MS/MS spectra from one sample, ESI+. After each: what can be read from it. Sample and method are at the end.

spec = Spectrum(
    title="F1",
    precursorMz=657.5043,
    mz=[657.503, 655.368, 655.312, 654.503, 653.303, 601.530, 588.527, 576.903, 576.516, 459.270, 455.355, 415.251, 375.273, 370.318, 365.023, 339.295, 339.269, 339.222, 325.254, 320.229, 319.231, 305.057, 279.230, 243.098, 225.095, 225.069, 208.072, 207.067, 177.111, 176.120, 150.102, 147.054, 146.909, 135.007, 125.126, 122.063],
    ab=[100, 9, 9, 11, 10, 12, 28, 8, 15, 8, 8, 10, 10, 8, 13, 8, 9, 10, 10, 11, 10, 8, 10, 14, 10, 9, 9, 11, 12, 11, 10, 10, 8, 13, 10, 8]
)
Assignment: Ion formula probably C39H70NaO6+. This ion alone may not settle the call. It comes off at 11.8 min.

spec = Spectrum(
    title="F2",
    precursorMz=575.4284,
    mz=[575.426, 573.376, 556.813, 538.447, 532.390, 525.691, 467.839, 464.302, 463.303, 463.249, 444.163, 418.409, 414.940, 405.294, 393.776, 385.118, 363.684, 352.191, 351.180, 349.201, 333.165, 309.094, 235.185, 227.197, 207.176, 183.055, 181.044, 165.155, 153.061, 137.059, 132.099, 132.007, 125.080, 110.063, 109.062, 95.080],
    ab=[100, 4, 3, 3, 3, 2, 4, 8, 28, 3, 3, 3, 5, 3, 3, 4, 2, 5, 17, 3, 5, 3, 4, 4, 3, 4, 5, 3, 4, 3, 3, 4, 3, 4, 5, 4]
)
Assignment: Ion formula probably C33H60NaO6+. It comes off at 11.7 min.

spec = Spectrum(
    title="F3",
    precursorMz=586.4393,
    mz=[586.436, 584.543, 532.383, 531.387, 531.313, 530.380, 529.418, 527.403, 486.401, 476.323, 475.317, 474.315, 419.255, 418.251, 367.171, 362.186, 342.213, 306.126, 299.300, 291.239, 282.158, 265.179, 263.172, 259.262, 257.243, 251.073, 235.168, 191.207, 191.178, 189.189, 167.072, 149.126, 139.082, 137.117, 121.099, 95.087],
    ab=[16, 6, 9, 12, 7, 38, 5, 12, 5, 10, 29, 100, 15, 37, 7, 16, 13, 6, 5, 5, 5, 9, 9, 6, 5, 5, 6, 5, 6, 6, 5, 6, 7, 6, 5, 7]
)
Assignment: Ion formula probably C38H56N3O2+. A better scan would help confirm this. It comes off at 11.7 min.

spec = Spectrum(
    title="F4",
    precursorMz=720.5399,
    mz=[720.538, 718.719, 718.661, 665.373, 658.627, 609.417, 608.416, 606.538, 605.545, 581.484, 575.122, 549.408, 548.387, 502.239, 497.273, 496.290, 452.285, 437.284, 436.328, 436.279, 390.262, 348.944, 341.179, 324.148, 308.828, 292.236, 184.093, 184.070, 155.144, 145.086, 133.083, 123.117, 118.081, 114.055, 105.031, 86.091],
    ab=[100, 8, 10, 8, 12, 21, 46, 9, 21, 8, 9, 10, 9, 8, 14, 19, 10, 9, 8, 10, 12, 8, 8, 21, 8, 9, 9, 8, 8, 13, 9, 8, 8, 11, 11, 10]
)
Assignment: Fragments with one fitting formula: 155.144 C10H19O+, 123.117 C9H15+, 114.055 C5H8NO2+. Formula: undetermined. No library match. It comes off at 12.1 min.

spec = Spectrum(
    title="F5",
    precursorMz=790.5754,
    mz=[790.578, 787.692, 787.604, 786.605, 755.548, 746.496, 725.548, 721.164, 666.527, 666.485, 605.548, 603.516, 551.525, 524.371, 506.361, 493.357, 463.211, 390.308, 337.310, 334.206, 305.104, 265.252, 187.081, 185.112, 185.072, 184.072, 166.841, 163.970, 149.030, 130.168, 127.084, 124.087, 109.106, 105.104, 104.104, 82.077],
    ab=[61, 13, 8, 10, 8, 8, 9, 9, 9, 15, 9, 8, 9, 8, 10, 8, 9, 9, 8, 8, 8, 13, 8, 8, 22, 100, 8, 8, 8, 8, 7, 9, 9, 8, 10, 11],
    assignment=["precursor", "", "", "", "", "", "C42H78O7P+", "", "", "C38H69NO6P+", "C39H73O4+", "", "", "", "C26H53NO6P+", "", "", "", "C22H41O2+", "", "", "C18H33O+", "", "", "", "C5H15NO4P+", "", "", "", "", "", "", "", "", "", ""]
)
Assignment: Tentatively the lipid PC O-38:6;O (C46H82NO8P, [M+H-H2O]+). A better scan would help confirm this. It comes off at 12.1 min.

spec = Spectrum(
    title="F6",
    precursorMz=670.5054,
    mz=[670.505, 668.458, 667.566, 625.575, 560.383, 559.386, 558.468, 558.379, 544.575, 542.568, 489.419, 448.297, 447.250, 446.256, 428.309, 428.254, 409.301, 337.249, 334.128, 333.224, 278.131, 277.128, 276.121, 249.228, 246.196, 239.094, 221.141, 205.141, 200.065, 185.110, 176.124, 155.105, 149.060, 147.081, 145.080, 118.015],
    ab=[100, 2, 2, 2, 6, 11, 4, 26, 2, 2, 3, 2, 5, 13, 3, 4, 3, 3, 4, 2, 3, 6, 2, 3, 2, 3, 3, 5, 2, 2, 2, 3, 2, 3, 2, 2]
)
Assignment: Candidate ion formulas, none certain: C41H68NO6+ 0.34. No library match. It comes off at 11.6 min.

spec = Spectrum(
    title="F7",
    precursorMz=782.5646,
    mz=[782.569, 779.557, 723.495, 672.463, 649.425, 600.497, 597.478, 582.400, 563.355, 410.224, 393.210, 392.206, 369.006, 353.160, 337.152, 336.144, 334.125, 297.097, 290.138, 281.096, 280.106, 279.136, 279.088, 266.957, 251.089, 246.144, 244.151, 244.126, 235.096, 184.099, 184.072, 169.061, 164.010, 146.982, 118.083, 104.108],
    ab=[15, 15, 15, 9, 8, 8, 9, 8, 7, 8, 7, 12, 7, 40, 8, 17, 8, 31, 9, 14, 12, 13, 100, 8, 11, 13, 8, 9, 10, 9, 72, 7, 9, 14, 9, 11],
    assignment=["precursor", "", "C41H72O8P+", "C36H67NO8P+", "", "C38H66NO4+", "C32H70O7P+", "", "", "", "", "", "", "", "C18H26O4P+", "", "", "", "C16H20NO4+", "C21H13O+", "", "", "", "", "C13H15O5+", "", "", "", "C13H15O4+", "", "C5H15NO4P+", "C5H14O4P+", "C4H7NO4P+", "", "", "C5H14NO+"]
)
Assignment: Tentatively the lipid PC 36:4 (C44H80NO8P, [M+H]+). It comes off at 12.2 min.

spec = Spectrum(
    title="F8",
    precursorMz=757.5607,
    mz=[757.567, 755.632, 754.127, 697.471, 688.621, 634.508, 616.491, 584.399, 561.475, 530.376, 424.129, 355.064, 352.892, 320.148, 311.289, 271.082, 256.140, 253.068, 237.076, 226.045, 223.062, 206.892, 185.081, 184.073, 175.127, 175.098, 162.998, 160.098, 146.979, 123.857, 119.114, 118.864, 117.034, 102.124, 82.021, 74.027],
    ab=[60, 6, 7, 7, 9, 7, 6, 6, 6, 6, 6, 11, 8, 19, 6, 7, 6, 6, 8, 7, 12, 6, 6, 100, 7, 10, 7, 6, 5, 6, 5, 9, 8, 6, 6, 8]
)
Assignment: Ion formula probably C42H79NO8P+. What was isolated is the M+1 isotope of that ion. It comes off at 11.8 min.

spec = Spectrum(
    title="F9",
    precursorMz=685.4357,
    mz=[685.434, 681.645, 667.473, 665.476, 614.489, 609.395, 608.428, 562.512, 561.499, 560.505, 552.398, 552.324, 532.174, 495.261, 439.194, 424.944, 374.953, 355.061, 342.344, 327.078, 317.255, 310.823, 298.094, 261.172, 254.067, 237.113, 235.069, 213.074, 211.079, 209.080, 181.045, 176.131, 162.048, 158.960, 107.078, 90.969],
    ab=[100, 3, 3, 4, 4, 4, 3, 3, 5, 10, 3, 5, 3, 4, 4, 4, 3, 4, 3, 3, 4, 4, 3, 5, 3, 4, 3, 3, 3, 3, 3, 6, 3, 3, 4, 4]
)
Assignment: Ion formula C42H63NaO4P+; adduct and structure open. This ion alone may not settle the call. It comes off at 12.9 min.

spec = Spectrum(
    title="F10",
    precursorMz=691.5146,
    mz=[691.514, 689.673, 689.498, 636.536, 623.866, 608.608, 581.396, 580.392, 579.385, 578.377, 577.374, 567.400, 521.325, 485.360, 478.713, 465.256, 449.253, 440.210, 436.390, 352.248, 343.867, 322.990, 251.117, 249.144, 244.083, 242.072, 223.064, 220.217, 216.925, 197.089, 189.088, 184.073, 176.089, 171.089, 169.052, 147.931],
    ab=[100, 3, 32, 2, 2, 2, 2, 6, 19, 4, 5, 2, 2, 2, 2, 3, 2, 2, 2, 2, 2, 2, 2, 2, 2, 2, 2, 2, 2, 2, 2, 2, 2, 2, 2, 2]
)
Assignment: Ion formula probably C39H72NaO8+. This ion alone may not settle the call. It comes off at 12.3 min.

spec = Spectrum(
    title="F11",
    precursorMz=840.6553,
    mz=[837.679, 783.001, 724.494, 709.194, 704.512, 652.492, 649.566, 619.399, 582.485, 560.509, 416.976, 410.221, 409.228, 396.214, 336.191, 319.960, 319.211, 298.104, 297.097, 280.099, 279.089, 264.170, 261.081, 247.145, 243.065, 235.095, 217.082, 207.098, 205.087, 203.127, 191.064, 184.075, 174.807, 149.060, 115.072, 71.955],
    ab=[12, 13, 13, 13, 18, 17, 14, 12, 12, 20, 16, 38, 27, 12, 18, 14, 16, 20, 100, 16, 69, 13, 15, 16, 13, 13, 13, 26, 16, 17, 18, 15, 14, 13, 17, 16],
    assignment=["", "", "", "", "", "C34H70NO10+", "", "", "", "", "", "", "", "C24H30NO4+", "", "", "C16H31O6+", "", "C14H17O7+", "", "", "", "C7H17O10+", "", "C14H11O4+", "C13H15O4+", "", "", "C12H13O3+", "C10H19O4+", "", "C12H10NO+", "", "C9H9O2+", "", ""]
)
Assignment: Ion formula probably C48H90NO10+. A better scan would help confirm this. It comes off at 12.7 min.

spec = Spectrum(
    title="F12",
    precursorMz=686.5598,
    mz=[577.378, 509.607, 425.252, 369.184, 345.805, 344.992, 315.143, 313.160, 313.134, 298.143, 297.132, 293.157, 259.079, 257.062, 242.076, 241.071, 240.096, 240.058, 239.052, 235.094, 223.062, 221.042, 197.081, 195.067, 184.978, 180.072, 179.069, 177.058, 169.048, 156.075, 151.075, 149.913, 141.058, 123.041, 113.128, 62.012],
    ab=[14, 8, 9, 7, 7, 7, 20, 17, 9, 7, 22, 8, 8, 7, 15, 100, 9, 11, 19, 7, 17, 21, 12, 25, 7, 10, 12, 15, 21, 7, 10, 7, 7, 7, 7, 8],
    assignment=["", "", "", "", "", "", "C15H23O7+", "", "", "", "C15H21O6+", "C13H25O7+", "C11H15O7+", "C11H13O7+", "", "C11H13O6+", "", "", "", "C13H15O4+", "", "C11H9O5+", "C10H13O4+", "", "", "", "C10H11O3+", "", "C8H9O4+", "", "C9H11O2+", "", "", "", "", ""]
)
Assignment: Ion formula probably C39H76NO8+. A better scan would help confirm this. It comes off at 12.3 min.

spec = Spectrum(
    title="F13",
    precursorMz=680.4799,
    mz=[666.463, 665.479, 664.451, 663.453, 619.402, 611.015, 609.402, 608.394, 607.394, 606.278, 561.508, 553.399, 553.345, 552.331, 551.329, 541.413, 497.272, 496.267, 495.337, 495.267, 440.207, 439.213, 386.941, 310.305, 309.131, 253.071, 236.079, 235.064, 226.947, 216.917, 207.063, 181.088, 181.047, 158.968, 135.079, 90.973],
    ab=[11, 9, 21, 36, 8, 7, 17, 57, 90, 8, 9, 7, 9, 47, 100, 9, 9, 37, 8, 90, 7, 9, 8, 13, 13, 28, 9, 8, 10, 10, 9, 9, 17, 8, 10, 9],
    assignment=["C41H65NO4P+", "", "C41H63NO4P+", "C42H64O4P+", "", "", "C38H58O4P+", "", "C38H56O4P+", "", "", "", "C34H50O4P+", "", "C34H48O4P+", "", "", "", "", "C30H40O4P+", "", "", "", "", "", "", "", "", "", "", "", "", "", "", "C9H11O+", ""]
)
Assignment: Ion formula probably C42H67NO4P+. It comes off at 12.9 min.

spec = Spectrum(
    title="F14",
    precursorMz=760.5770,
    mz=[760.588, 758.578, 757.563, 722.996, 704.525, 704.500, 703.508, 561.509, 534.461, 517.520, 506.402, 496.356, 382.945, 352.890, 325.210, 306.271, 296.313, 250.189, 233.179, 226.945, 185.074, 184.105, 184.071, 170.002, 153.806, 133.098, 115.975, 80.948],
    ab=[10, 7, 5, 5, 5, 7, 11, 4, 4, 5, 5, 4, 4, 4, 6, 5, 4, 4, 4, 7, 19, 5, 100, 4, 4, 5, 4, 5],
    assignment=["precursor", "", "", "", "C38H75NO8P+", "", "", "", "C30H65NO4P+", "", "", "", "", "", "", "", "", "", "", "", "", "", "", "", "", "", "", ""]
)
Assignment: Tentatively the lipid PC 34:1 (C42H82NO8P, [M+H]+). A better scan would help confirm this. It comes off at 12.8 min.

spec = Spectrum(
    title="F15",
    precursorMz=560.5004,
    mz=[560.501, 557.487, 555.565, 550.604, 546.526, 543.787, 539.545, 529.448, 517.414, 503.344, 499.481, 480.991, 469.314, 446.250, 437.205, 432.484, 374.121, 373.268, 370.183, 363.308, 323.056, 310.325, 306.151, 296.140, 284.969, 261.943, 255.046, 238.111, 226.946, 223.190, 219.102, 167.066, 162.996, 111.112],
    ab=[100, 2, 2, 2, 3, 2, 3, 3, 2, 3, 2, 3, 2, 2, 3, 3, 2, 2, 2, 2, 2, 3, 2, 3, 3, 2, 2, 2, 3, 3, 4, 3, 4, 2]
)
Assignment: Ion formula C34H67NNaO3+; adduct and structure open. This ion alone may not settle the call. It comes off at 12.6 min.

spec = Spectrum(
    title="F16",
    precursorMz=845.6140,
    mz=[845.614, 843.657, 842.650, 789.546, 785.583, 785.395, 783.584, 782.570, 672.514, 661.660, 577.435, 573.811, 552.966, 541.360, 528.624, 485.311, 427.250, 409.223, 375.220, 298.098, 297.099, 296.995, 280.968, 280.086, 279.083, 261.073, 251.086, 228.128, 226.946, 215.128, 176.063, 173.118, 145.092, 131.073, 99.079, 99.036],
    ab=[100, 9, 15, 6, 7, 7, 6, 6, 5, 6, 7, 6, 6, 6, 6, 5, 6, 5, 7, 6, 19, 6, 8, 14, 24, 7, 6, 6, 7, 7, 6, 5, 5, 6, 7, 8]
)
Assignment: Ion formula probably C48H86NaO10+. This ion alone may not settle the call. It comes off at 12.5 min.

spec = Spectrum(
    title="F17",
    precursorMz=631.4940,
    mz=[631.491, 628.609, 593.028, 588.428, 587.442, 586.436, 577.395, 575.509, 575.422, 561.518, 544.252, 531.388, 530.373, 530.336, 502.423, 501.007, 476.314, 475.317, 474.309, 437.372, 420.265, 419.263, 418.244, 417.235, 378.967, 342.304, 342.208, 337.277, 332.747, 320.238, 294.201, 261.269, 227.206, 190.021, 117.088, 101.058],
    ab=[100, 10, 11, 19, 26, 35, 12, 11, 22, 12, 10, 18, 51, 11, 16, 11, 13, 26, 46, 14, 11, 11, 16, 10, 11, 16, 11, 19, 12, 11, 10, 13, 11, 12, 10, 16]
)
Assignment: Ion formula probably C39H67O6+. A better scan would help confirm this. Much of the strong signal is not assigned to this ion. It comes off at 11.8 min.

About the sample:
Species named by the depositors: Homo sapiens
Acquired on: maXis
Preparation in this study: Sputum-derived communities cultured in tubes, sectioned by depth, extracted with solvent; LC-MS/MS on a Bruker maXis.
Run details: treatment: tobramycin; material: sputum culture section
Title: 3D WinCF Tubes
Keywords: cystic fibrosis
MassIVE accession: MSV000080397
